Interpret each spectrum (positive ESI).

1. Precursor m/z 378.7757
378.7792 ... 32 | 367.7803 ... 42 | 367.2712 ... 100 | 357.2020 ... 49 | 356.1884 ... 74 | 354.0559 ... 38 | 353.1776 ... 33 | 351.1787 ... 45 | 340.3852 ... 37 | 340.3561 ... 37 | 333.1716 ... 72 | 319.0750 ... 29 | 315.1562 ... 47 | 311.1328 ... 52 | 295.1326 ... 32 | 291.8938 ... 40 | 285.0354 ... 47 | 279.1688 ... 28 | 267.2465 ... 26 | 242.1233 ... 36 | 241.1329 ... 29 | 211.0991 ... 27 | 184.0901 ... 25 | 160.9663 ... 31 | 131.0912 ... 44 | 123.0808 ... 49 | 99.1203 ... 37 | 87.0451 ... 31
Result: Unassigned. RT = 10.4 min

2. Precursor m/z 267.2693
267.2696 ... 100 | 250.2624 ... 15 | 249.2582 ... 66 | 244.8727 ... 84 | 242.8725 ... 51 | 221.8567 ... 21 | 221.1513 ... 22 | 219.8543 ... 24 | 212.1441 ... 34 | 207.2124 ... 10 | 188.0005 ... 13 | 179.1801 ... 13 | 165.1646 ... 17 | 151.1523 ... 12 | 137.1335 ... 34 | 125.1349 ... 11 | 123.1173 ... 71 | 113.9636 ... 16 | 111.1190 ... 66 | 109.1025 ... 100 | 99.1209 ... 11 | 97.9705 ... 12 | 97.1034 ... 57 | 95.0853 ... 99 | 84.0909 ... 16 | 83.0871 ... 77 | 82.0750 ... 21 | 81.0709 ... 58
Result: Ion formula C18H35O+; adduct and structure open. This scan alone may not settle the call. RT = 10.4 min

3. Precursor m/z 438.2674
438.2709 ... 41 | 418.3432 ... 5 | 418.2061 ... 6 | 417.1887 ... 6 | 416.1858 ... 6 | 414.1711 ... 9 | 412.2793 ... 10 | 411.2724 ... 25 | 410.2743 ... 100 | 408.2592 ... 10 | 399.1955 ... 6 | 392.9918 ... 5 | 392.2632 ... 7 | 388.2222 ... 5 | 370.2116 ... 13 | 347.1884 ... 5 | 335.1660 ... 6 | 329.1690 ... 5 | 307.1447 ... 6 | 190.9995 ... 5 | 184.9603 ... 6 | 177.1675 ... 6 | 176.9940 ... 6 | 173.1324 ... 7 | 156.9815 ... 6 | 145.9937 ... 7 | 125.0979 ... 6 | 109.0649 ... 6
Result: Mass differences fit CO to 410.2743, CH2O to 408.2592. RT = 10.4 min

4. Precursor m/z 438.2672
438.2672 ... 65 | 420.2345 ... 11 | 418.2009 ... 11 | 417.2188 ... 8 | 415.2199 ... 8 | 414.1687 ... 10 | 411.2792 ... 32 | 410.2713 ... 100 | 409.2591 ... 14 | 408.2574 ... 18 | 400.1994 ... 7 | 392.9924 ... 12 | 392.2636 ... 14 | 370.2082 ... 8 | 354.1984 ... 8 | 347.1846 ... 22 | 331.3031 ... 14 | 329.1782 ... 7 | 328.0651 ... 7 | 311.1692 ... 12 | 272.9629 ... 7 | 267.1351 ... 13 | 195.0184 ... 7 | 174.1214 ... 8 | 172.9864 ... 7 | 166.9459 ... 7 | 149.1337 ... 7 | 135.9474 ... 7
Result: Mass differences fit CH2O2 to 392.2636. RT = 10.4 min

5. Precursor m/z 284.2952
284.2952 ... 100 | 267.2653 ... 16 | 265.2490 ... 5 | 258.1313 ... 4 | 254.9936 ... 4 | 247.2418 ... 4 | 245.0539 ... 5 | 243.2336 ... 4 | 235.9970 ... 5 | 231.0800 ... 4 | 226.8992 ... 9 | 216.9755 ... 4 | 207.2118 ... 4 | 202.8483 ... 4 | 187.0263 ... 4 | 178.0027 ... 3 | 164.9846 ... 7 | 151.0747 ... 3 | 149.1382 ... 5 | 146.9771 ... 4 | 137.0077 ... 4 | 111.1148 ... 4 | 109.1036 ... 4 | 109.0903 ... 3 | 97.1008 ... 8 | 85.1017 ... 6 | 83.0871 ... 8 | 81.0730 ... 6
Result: No annotation. RT = 10.4 min

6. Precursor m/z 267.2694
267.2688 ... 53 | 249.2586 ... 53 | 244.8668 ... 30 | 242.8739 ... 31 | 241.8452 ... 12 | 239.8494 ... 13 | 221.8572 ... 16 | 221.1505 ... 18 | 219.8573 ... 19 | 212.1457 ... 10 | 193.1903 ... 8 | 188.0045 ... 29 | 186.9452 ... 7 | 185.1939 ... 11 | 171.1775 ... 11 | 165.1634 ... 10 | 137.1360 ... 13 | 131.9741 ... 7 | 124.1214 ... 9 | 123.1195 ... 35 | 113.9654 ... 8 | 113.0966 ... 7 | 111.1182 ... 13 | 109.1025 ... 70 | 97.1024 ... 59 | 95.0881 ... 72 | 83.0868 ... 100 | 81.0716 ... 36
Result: Ion formula C18H35O+; adduct and structure open. This scan alone may not settle the call. RT = 10.4 min

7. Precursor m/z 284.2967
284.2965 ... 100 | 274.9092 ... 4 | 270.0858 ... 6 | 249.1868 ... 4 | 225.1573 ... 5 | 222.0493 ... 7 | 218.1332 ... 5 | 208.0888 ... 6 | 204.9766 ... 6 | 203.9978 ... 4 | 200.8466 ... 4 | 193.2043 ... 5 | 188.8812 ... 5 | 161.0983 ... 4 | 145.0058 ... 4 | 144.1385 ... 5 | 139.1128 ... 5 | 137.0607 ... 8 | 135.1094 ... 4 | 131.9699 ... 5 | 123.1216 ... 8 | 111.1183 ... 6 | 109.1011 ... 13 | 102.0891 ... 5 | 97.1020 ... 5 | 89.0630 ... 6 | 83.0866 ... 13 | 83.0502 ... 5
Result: Ion formula probably C18H38NO+. This scan alone may not settle the call. RT = 10.5 min

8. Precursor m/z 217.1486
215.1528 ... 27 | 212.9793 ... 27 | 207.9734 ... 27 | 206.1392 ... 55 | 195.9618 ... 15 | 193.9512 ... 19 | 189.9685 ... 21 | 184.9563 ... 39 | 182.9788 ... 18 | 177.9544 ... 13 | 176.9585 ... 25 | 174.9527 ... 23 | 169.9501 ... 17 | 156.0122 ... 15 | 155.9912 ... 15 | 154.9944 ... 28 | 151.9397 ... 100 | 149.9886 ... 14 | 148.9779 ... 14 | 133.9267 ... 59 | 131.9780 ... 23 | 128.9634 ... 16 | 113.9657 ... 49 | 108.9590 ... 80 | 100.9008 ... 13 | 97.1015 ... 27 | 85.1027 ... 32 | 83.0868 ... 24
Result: No annotation. RT = 10.5 min

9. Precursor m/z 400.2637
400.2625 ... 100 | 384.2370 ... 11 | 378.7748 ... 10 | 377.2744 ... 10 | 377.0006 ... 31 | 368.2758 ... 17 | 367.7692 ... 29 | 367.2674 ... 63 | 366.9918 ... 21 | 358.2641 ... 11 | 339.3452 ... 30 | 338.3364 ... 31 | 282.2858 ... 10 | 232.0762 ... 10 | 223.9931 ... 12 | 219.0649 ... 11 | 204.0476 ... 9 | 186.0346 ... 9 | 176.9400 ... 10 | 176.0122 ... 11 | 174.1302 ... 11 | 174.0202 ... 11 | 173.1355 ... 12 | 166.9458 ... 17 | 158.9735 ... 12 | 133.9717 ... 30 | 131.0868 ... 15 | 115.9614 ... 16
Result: Not annotated. RT = 10.5 min

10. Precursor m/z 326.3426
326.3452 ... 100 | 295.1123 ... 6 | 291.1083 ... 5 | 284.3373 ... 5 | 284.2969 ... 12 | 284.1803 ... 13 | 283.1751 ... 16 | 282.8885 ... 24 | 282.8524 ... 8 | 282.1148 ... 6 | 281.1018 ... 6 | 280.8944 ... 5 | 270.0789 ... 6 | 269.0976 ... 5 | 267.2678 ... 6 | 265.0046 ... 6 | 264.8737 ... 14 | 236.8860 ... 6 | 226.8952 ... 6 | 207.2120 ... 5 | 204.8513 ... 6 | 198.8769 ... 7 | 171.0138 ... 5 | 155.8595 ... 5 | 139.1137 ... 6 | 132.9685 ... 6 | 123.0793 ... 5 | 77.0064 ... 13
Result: Mass differences fit C3H6 to 284.2969. RT = 10.5 min

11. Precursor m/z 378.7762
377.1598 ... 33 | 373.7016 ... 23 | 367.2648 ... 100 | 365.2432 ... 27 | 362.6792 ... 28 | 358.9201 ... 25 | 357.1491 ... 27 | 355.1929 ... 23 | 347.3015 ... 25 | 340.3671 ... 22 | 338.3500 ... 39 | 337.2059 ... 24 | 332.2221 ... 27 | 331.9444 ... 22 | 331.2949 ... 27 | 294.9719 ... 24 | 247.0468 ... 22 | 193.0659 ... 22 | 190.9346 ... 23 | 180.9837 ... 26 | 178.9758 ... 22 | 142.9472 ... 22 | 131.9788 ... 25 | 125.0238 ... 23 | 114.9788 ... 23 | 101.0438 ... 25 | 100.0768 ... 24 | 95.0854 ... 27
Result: No annotation. RT = 10.5 min

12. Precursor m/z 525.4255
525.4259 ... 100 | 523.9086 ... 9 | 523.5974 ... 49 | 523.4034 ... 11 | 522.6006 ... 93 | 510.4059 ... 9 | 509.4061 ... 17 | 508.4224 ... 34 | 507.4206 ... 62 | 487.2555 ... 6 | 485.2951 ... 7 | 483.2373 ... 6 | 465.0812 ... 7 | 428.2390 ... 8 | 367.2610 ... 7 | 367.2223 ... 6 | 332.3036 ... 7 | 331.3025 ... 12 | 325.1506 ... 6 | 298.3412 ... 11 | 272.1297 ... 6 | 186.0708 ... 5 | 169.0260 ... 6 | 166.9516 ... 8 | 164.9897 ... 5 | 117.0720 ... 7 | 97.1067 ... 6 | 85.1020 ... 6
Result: Mass differences fit H2O to 507.4206. RT = 10.5 min

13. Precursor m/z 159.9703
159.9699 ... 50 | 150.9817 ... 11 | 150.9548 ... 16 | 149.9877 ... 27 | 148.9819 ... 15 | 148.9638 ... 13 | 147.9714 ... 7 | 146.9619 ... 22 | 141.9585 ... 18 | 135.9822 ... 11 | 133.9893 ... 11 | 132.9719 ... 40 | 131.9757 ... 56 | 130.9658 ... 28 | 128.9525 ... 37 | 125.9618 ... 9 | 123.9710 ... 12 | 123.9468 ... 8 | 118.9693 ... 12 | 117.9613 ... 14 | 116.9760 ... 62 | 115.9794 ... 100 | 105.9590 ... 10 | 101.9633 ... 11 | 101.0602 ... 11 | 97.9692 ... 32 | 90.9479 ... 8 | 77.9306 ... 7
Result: Likely inorganic or metal-containing ion. Confidence 0.65. RT = 10.5 min

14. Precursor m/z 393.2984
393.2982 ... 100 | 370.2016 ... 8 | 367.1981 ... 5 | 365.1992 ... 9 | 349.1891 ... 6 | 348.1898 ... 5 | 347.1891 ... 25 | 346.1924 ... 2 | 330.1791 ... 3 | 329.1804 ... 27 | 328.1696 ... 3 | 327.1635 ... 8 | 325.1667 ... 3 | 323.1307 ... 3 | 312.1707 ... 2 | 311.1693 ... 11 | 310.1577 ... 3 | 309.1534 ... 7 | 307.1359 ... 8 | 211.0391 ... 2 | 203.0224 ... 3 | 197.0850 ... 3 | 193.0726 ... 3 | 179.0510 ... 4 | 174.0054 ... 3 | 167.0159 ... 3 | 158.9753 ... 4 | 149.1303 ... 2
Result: Ion formula C22H42NaO4+; adduct and structure open. Another ion of the same compound would help confirm this. RT = 10.5 min

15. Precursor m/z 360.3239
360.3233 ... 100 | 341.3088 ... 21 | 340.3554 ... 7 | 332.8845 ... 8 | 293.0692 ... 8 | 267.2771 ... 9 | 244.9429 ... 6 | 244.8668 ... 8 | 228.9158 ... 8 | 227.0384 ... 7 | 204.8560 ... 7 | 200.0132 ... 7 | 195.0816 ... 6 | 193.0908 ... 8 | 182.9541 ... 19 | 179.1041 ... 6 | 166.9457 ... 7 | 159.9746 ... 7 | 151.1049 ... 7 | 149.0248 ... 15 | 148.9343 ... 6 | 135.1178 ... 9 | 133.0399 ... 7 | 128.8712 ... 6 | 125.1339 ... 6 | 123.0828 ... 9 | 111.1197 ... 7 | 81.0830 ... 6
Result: No confident match or formula. RT = 10.5 min

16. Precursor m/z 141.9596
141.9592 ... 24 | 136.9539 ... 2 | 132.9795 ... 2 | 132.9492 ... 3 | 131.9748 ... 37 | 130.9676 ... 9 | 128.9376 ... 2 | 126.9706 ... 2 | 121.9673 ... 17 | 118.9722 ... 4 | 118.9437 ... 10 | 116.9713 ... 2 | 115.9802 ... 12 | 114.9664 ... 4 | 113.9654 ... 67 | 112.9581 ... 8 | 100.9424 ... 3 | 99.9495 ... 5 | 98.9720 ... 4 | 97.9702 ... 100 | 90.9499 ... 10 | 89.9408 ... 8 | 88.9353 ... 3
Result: Likely inorganic or metal-containing ion. Confidence 0.80. RT = 10.5 min

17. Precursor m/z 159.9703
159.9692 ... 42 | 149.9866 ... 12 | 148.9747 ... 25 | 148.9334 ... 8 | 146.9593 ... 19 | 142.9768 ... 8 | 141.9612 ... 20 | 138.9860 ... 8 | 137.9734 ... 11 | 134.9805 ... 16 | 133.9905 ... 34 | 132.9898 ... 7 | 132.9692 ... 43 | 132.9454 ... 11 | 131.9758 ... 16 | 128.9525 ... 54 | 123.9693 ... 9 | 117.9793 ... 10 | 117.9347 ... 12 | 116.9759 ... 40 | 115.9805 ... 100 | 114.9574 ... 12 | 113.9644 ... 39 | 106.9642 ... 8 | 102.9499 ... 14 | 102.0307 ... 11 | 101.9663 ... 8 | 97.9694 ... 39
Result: Ion formula probably C4H2NO4S+. This scan alone may not settle the call. Some main peaks are unassigned, so the spectrum may be mixed. RT = 10.5 min

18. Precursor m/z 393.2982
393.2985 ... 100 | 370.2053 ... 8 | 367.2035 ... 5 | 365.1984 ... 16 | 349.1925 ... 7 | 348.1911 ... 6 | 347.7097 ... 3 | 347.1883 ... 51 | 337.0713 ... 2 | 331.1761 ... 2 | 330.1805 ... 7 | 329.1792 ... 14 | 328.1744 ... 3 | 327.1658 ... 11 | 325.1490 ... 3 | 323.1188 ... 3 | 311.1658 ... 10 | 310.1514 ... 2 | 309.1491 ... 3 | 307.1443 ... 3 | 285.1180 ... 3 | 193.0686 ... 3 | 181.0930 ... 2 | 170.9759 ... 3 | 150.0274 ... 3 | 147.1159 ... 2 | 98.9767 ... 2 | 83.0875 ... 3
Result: Ion formula C22H42NaO4+; adduct and structure open. Another ion of the same compound would help confirm this. RT = 10.5 min

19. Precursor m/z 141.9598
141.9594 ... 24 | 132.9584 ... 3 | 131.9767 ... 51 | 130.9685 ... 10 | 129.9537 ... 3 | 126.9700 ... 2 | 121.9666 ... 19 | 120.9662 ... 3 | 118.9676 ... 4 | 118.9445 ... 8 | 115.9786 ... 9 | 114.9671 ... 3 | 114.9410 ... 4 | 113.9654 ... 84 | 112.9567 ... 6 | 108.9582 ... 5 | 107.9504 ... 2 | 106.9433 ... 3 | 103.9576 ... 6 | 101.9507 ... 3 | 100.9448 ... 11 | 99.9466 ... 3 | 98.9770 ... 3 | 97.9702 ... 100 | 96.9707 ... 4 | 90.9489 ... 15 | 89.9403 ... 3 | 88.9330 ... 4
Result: Likely inorganic or metal-containing ion. Confidence 0.80. RT = 10.6 min

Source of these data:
Mass spectrometer: maXis 4G
Run type: blank
Dataset: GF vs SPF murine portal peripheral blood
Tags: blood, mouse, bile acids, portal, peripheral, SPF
